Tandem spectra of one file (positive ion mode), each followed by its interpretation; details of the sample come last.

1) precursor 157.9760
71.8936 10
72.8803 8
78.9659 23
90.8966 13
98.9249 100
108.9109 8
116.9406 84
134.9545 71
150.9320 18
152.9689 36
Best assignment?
Reads as inorganic or metal-containing ion. It comes off at 0.6 min.

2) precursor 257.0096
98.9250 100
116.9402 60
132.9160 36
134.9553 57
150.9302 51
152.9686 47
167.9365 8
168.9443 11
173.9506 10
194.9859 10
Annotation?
Reads as inorganic or metal-containing ion. It comes off at 1.5 min.

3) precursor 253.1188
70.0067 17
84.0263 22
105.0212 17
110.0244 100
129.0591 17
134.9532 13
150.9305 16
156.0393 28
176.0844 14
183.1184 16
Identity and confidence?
C12H17N2O4+; most likely C12H16N2O4 as [M+H]+. No structure assigned. Much of the strong signal is not assigned to this ion. It comes off at 3.0 min.

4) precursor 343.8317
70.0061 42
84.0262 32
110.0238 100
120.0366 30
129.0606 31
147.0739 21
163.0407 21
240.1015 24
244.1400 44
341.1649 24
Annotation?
Formula: undetermined. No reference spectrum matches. It comes off at 0.3 min.

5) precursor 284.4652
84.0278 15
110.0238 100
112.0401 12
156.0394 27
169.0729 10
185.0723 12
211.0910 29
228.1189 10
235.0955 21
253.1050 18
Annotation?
Formula: undetermined. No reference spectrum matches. It comes off at 2.9 min.

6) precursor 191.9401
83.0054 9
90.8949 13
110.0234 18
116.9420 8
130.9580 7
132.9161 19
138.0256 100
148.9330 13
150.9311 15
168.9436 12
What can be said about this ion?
Mass differences fit HNCO to 148.9330. Formula: undetermined. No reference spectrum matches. It comes off at 1.1 min.

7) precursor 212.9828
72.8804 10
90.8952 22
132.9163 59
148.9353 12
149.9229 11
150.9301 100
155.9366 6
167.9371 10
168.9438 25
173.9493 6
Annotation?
Reads as inorganic or metal-containing ion. It comes off at 0.4 min.

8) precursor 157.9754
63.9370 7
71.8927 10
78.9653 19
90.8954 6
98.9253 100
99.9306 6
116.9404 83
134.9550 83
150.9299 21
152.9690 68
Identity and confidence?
Reads as inorganic or metal-containing ion. It comes off at 1.8 min.

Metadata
Instrument: impact HD
Run type: blank
Dataset: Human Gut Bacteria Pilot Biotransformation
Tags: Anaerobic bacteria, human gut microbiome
